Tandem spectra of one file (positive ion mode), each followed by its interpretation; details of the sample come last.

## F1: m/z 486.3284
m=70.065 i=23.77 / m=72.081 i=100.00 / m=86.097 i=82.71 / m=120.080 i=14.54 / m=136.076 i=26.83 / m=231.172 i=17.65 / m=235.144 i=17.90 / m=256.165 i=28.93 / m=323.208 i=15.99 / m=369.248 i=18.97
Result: Tentative composition C23H44N5O6+. (p = 0.61) The spectrum may be mixed. tR 9.3 min. Energy setting: 30.
Fragment ions: 70.065 C4H8N+ | 72.081 C4H10N+ | 86.097 C5H12N+ | 120.080 C8H10N+ | 136.076 C8H10NO+ | 235.144 C13H19N2O2+ | 256.165 C12H22N3O3+ | 323.208 C16H27N4O3+ (C7H17NO3 lost)

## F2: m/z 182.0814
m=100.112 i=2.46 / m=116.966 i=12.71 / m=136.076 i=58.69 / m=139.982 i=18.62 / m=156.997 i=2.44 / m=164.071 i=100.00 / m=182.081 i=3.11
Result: C9H12NO3+; most likely C9H11NO3 as [M+H]+. No structure assigned. (p = 0.84). tR 9.5 min. Energy setting: 30.
Fragment ions: 136.076 C8H10NO+ (CH2O2 lost) | 164.071 C9H10NO2+ (H2O lost) | 182.081 precursor
Candidates for C9H11NO3 [M+H]+, with the chance of each: Tyrosine, NC(Cc1ccc(O)cc1)C(=O)O, p=0.13 | something else, p=0.87

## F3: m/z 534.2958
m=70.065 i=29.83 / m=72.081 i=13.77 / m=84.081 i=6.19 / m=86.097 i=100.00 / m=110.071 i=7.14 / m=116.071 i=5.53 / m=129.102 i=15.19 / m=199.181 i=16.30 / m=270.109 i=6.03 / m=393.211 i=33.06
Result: Tentative composition C31H40N3O5+. Another ion of the same compound would help confirm this. (p = 0.62) The spectrum may be mixed. tR 9.3 min. Energy setting: 30.
Fragment ions: 70.065 C4H8N+ | 72.081 C4H10N+ | 84.081 C5H10N+ | 86.097 C5H12N+ | 110.071 C5H8N3+ | 116.071 C5H10NO2+ | 129.102 C6H13N2O+ | 199.181 C11H23N2O+ | 270.109 C11H16N3O5+

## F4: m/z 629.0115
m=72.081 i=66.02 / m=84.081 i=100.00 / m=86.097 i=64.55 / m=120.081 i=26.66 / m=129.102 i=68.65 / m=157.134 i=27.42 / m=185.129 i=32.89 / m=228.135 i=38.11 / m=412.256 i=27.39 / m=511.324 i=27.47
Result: Low-mass fragments fit 157.134 C8H17N2O+, 129.102 C6H13N2O+, 120.081 C8H10N+, 86.097 C5H12N+, 84.081 C5H10N+, 72.081 C4H10N+. Commonly read as 120.081 (phenylalanine immonium), 86.097 (leucine or isoleucine immonium), 84.081 (lysine or pipecolate immonium), though other structures fit. The spectrum may be mixed. tR 9.4 min. Energy setting: 30.

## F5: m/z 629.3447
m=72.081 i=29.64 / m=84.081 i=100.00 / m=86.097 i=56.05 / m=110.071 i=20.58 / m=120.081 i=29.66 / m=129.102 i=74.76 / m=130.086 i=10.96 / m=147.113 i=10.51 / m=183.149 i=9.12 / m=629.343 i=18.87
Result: Low-mass fragments fit 147.113 C6H15N2O2+, 130.086 C6H12NO2+, 129.102 C6H13N2O+, 120.081 C8H10N+, 110.071 C5H8N3+, 86.097 C5H12N+, 84.081 C5H10N+, 72.081 C4H10N+. Commonly read as 120.081 (phenylalanine immonium), 110.071 (histidine immonium), 86.097 (leucine or isoleucine immonium), though other structures fit. The spectrum may be mixed. tR 9.4 min. Energy setting: 30.

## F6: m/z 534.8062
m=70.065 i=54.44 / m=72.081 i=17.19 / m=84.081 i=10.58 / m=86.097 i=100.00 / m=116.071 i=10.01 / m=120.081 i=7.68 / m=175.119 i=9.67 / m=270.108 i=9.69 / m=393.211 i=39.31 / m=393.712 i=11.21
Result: Low-mass fragments fit 120.081 C8H10N+, 116.071 C5H10NO2+, 86.097 C5H12N+, 84.081 C5H10N+, 72.081 C4H10N+, 70.065 C4H8N+. Commonly read as 86.097 (leucine or isoleucine immonium), 70.065 (proline immonium), though other structures fit. The spectrum may be mixed. tR 9.3 min. Energy setting: 30.

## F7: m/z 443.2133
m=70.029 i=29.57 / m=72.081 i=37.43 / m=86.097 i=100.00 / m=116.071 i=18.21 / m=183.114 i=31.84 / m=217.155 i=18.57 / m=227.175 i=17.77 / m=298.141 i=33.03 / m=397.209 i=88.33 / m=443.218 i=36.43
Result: C19H31N4O8+; most likely C19H30N4O8 as [M+H]+. No structure assigned. This scan alone may not settle the call. (p = 0.71). tR 9.4 min. Energy setting: 30.
Fragment ions: 70.029 C3H4NO+ | 72.081 C4H10N+ | 86.097 C5H12N+ | 116.071 C5H10NO2+ | 183.114 C9H15N2O2+ | 217.155 C10H21N2O3+ | 227.175 C12H23N2O2+ | 298.141 C15H22O6+• | 397.209 C18H29N4O6+ (CH2O2 lost) | 443.218 precursor

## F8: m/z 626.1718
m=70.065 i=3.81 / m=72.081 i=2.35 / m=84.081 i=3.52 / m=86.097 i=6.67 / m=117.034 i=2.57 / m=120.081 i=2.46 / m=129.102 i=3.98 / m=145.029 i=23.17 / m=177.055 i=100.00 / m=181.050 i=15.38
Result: C27H32NO16+; most likely C27H28O16 as [M+NH4]+. No structure assigned. (p = 0.76). tR 9.3 min. Energy setting: 30.
Fragment ions: 145.029 C9H5O2+ | 177.055 C10H9O3+ | 181.050 C9H9O4+

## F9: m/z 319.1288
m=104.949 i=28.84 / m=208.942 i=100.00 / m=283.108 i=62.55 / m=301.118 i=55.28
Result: Composition C16H19N2O5+; not identified further. This scan alone may not settle the call. tR 9.5 min. Energy setting: 30.

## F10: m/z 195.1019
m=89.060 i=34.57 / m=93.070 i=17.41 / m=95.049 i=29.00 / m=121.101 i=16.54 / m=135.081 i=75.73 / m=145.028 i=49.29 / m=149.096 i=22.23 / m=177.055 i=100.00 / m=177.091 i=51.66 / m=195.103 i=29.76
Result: C11H15O3+; most likely C11H14O3 as [M+H]+. No structure assigned. (p = 0.91). tR 9.4 min. Energy setting: 30.
Fragment ions: 93.070 C7H9+ (C4H6O3 lost) | 95.049 C6H7O+ (C5H8O2 lost) | 121.101 C9H13+ (C2H2O3 lost) | 135.081 C9H11O+ (C2H4O2 lost) | 149.096 C10H13O+ (CH2O2 lost) | 177.091 C11H13O2+ (H2O lost) | 195.103 precursor

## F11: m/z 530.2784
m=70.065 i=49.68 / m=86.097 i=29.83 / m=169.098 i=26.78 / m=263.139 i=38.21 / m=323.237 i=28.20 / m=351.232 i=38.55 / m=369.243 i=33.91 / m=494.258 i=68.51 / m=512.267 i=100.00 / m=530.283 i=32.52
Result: C26H44NO8S+; most likely C26H43NO8S as [M+H]+. No structure assigned. (p = 0.87). tR 9.5 min. Energy setting: 30.
Fragment ions: 70.065 C4H8N+ | 86.097 C5H12N+ | 323.237 C23H31O+ | 351.232 C24H31O2+ (C2H13NO6S lost) | 369.243 C24H33O3+ (C2H11NO5S lost) | 494.258 C26H40NO6S+ (2 H2O lost) | 512.267 C26H42NO7S+ (H2O lost) | 530.283 precursor
Candidates for C26H43NO8S [M+H]+, with the chance of each: CC(C=CC(=O)NCCS(=O)(=O)O)C1CCC2C3C(O)C(O)C4CC(O)CCC4(C)C3CC(O)C12C, p=0.16 | CC(CCC(=O)NCCS(=O)(=O)O)C1CCC2C3C(O)CC4CC(O)CCC4(C)C3C(O)C(=O)C12C (in silico), p=0.05 | something else, p=0.79

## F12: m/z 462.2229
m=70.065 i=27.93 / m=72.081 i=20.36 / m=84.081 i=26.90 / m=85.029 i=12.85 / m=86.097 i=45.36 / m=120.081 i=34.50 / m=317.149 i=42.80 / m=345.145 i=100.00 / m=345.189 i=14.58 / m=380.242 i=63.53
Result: Tentative formulas, best first: C19H38NNaO8P+ 0.58. If right, neutral C19H38NO8P, [M+Na]+. If C19H38NNaO8P+: fragments: 380.242 C19H35NNaO5+, 345.145 C14H27NaO6P+, 317.149 C13H27NaO5P+, 120.081 C8H10N+, 86.097 C5H12N+, 85.029 C4H5O2+, 84.081 C5H10N+, 72.081 C4H10N+, 70.065 C4H8N+. The spectrum may be mixed. tR 9.4 min. Energy setting: 30.

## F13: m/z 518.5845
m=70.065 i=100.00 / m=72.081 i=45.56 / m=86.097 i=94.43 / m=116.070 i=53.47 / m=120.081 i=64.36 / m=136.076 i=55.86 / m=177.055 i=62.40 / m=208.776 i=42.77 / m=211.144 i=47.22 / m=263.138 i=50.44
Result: Low-mass fragments fit 136.076 C8H10NO+, 120.081 C8H10N+, 116.070 C5H10NO2+, 86.097 C5H12N+, 72.081 C4H10N+, 70.065 C4H8N+. Commonly read as 136.076 (tyrosine immonium), 120.081 (phenylalanine immonium), 86.097 (leucine or isoleucine immonium), though other structures fit. The spectrum may be mixed. tR 9.3 min. Energy setting: 30.

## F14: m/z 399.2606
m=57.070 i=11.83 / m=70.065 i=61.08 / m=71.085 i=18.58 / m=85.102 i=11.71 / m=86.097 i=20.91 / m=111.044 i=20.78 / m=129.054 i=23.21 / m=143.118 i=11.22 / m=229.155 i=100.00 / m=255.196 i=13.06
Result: Tentatively CCC(C)C(NC(=O)C1CCCN1C(=O)C(NC(=O)C(C)N)C(C)C)C(=O)O or a related isomer (C19H34N4O5, [M+H]+). (p = 0.52). tR 9.4 min. Energy setting: 30.
Fragment ions: 57.070 C4H9+ | 70.065 C4H8N+ | 71.085 C5H11+ | 85.102 C6H13+ | 86.097 C5H12N+ | 111.044 C6H7O2+ | 129.054 C6H9O3+ | 143.118 C7H15N2O+ | 229.155 C11H21N2O3+ (C8H14N2O2 lost) | 255.196 C15H27O3+ (C4H8N4O2 lost)
Candidates for C19H34N4O5 [M+H]+, with the chance of each: CCC(C)C(NC(=O)C1CCCN1C(=O)C(NC(=O)C(C)N)C(C)C)C(=O)O, p=0.36 | CC(C)CC(NC(=O)C1CCCN1C(=O)C(NC(=O)C(C)N)C(C)C)C(=O)O (in silico), p=0.03 | something else, p=0.61

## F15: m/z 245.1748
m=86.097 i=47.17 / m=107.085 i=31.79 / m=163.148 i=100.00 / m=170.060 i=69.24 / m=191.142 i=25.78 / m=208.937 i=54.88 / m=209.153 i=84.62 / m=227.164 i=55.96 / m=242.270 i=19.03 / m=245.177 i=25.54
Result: Precursor loses H2O to 227.164, 2 H2O to 209.153. Low-mass fragments fit 86.097 C5H12N+. Commonly read as 86.097 (leucine or isoleucine immonium), though other structures fit. tR 9.4 min. Energy setting: 30.

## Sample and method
MS platform: Thermo Q Exactive Orbitrap
Preparation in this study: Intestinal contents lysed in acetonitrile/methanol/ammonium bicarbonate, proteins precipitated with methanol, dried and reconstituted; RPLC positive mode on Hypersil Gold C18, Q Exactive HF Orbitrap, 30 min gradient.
Run type: pooled QC
Sample: chromatography: Reversed phase; Thermo Hypersil GOLD aQ (100 x 2.1mm,1.9um); material: Feces
Data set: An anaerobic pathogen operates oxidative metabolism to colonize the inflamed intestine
